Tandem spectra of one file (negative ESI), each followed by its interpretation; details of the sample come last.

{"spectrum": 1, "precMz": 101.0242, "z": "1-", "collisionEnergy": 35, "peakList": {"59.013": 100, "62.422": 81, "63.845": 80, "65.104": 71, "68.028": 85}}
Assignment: Composition C4H5O3-; not identified further. A better scan would help confirm this. Some main peaks are unassigned, so the spectrum may be mixed. Elutes at 13.9 min.

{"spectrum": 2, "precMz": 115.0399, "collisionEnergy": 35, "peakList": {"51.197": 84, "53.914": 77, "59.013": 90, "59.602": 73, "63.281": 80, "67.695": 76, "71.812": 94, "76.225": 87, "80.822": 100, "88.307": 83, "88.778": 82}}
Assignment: Composition C5H7O3-; not identified further. A better scan would help confirm this. Some main peaks are unassigned, so the spectrum may be mixed. The spectrum may be mixed. Elutes at 13.9 min.

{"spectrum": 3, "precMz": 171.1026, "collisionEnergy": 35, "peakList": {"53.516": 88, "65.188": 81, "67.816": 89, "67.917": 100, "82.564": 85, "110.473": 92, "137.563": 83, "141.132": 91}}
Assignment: Best ion formula, uncertain: C9H15O3-. A better scan would help confirm this. Some main peaks are unassigned, so the spectrum may be mixed. Elutes at 13.9 min.

{"spectrum": 4, "precMz": 105.0192, "collisionEnergy": 35, "peakList": {"59.014": [100, "C2H3O2- (loss of CH2O2)"]}}
Assignment: Composition C3H5O4-; not identified further. (p = 1.00). Elutes at 13.9 min.

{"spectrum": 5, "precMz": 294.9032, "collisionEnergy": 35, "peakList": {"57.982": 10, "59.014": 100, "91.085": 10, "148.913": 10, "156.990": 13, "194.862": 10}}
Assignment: Probably not a sample metabolite as such: salt cluster ion, C4H6O8ClK2-. A better scan would help confirm this. (p = 0.94). Elutes at 14.0 min.

{"spectrum": 6, "precMz": 127.0011, "collisionEnergy": 35, "peakList": {"51.785": 12, "59.014": [100, "C2H3O2- (loss of CHNaO2)"], "92.273": 11, "122.907": 12}}
Assignment: Ion C3H4NaO4-, likely [M+Na-2H]- of C3H6O4; structure open. Another ion of the same compound would help confirm this. (p = 0.75). Elutes at 14.0 min.

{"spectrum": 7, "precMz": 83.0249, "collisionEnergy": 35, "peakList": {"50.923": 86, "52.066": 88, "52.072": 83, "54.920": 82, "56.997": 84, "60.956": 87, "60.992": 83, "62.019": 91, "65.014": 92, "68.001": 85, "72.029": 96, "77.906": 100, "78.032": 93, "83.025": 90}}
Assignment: Composition C3H3N2O-; not identified further. A better scan would help confirm this. Some main peaks are unassigned, so the spectrum may be mixed. Elutes at 14.0 min.

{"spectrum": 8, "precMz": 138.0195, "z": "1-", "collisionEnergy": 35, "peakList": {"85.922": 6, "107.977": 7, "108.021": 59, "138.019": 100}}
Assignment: Ion C6H4NO3-, likely [M-H]- of C6H5NO3; structure open. Elutes at 14.0 min.

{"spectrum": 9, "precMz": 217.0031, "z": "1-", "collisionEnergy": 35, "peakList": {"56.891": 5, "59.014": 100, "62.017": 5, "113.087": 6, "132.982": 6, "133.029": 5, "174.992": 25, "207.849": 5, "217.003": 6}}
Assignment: Precursor loses C2H2O to 174.992. Formula candidates: C4H11O6P2- (61% of fragment height). Elutes at 14.0 min.

{"spectrum": 10, "precMz": 155.0016, "collisionEnergy": 35, "peakList": {"59.014": [100, "C2H3O2- (loss of CH4O3S)"]}}
Assignment: Best ion formula, uncertain: C3H7O5S-. This spectrum alone may not be enough to confirm it. (p = 0.84). Elutes at 14.0 min.
Ranked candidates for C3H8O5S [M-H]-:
0.45 LLQ, O=S(=O)(O)CC(O)CO
0.03 2,2-dihydroxypropane-1-sulfonic acid, CC(O)(O)CS(=O)(=O)O
0.52 something else

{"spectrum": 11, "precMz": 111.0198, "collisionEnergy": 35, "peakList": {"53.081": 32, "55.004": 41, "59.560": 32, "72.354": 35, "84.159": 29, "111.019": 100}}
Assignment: Composition C4H3N2O2-; not identified further. A better scan would help confirm this. Some main peaks are unassigned, so the spectrum may be mixed. Elutes at 14.0 min.

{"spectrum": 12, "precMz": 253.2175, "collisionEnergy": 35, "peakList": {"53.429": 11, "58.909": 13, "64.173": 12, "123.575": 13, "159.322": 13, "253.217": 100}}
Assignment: Best ion formula, uncertain: C16H29O2-. A better scan would help confirm this. Elutes at 14.0 min.

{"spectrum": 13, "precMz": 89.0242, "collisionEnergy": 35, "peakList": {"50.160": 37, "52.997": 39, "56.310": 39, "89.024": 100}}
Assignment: Best ion formula, uncertain: C3H5O3-. A better scan would help confirm this. Some main peaks are unassigned, so the spectrum may be mixed. Elutes at 14.0 min.

{"spectrum": 14, "precMz": 101.0242, "z": "1-", "collisionEnergy": 35, "peakList": {"57.034": [49, "C3H5O- (loss of CO2)"], "59.013": [100, "C2H3O2- (loss of C2H2O)"], "68.015": 63, "95.930": 55}}
Assignment: Ion C4H5O3-, likely [M-H]- of C4H6O3; structure open. (p = 0.75). Elutes at 14.0 min.
Ranked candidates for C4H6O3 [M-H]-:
0.05 3-hydroxybut-3-enoic Acid, C=C(O)CC(=O)O
0.04 3-hydroxybut-2-enoic acid, CC(O)=CC(=O)O
0.04 3,3-dihydroxycyclobutan-1-one, O=C1CC(O)(O)C1
0.03 Acetic anhydride, CC(=O)OC(C)=O
0.84 something else

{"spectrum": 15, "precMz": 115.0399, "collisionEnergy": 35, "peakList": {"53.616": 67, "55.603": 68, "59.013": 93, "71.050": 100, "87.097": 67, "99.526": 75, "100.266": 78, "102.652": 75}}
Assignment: Ion C5H7O3-, likely [M-H]- of C5H8O3; structure open. Some main peaks are unassigned, so the spectrum may be mixed. The spectrum may be mixed. Elutes at 14.0 min.

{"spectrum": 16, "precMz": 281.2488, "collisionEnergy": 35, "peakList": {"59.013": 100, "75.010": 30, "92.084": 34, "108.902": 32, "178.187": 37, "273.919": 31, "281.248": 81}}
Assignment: Best ion formula, uncertain: C18H33O2-. Elutes at 14.0 min.

{"spectrum": 17, "precMz": 105.0191, "collisionEnergy": 35, "peakList": {"59.014": [100, "C2H3O2- (loss of CH2O2)"]}}
Assignment: Best ion formula, uncertain: C3H5O4-. (p = 0.89). Elutes at 14.0 min.

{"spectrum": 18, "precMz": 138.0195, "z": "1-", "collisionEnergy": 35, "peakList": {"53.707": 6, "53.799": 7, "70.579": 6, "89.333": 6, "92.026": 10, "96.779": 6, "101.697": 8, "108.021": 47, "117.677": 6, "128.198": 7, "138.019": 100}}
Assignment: Ion C6H4NO3-, likely [M-H]- of C6H5NO3; structure open. Elutes at 14.0 min.

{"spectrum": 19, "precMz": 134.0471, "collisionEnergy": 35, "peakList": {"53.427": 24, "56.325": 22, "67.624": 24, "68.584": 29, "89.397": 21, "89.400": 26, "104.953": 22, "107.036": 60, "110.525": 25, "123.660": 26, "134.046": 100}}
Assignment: Composition C5H4N5-; not identified further. A better scan would help confirm this. Some main peaks are unassigned, so the spectrum may be mixed. Elutes at 14.1 min.

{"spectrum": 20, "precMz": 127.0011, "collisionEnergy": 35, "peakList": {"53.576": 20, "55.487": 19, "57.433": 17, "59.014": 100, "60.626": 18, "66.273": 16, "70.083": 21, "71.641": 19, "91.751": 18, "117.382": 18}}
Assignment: Composition C3H4NaO4-; not identified further. Another ion of the same compound would help confirm this. Some main peaks are unassigned, so the spectrum may be mixed. Elutes at 14.1 min.

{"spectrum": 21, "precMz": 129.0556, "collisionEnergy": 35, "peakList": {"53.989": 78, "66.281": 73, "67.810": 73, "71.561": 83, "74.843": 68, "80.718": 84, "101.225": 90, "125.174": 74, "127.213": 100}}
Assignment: Best ion formula, uncertain: C6H9O3-. A better scan would help confirm this. Some main peaks are unassigned, so the spectrum may be mixed. Elutes at 14.1 min.

{"spectrum": 22, "precMz": 96.9696, "collisionEnergy": 35, "peakList": {"51.970": 7, "52.864": 8, "60.877": 9, "60.993": [100, "CHO3- (loss of HCl)"], "65.478": 7, "71.546": 8, "78.959": [81, "CClO2- (loss of H2O)"], "93.580": 9}}
Assignment: Ion CH2ClO3-, likely [M-H]- of CH3ClO3; structure open. A better scan would help confirm this. (p = 0.80). Elutes at 14.1 min.
Ranked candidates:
0.21 chloromethanetriol, OC(O)(O)Cl as [M-H]-
0.05 Carbonic acid, O=C(O)O as [M+Cl]-
0.74 something else

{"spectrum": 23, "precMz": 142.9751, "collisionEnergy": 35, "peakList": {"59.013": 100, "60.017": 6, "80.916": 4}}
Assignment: Best ion formula, uncertain: C2H4ClO5-. Another ion of the same compound would help confirm this. (p = 0.78) The spectrum may be mixed. Elutes at 14.1 min.

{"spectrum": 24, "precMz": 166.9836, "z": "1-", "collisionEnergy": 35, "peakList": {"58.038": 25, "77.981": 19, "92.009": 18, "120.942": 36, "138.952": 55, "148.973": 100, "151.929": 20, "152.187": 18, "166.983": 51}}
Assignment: Reads as inorganic or metal-containing ion. A better scan would help confirm this. (p = 0.78). Elutes at 14.1 min.

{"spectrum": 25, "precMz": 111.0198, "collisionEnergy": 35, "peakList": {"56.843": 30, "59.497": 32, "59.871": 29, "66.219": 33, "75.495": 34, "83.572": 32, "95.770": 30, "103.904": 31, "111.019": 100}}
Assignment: Composition C4H3N2O2-; not identified further. A better scan would help confirm this. Some main peaks are unassigned, so the spectrum may be mixed. Elutes at 14.1 min.

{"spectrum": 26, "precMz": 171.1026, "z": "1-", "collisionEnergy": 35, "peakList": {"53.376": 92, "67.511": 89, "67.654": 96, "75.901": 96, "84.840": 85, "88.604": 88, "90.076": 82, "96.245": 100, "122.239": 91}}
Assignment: Best ion formula, uncertain: C9H15O3-. A better scan would help confirm this. Some main peaks are unassigned, so the spectrum may be mixed. The spectrum may be mixed. Elutes at 14.1 min.

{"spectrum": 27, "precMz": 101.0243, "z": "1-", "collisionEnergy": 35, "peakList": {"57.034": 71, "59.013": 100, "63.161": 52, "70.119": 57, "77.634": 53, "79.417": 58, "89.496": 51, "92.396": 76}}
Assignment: Ion C4H5O3-, likely [M-H]- of C4H6O3; structure open. Some main peaks are unassigned, so the spectrum may be mixed. Elutes at 14.1 min.

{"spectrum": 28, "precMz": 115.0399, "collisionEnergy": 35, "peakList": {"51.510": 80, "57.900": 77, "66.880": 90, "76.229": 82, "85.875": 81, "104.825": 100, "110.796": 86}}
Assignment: Composition C5H7O3-; not identified further. A better scan would help confirm this. Some main peaks are unassigned, so the spectrum may be mixed. The spectrum may be mixed. Elutes at 14.1 min.

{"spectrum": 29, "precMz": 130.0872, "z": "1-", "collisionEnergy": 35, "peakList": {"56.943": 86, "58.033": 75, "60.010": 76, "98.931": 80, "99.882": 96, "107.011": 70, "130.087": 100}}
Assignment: Best ion formula, uncertain: C6H12NO2-. A better scan would help confirm this. Some main peaks are unassigned, so the spectrum may be mixed. Elutes at 14.1 min.

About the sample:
Source: Vibrio cholerae
Acquired on: Thermo Fusion Orbitrap
Sample metadata: material: bacterial cells; method: hilic neg; strain: N16961 background; factor: mutanat; sample source: Bacterial origin
Project: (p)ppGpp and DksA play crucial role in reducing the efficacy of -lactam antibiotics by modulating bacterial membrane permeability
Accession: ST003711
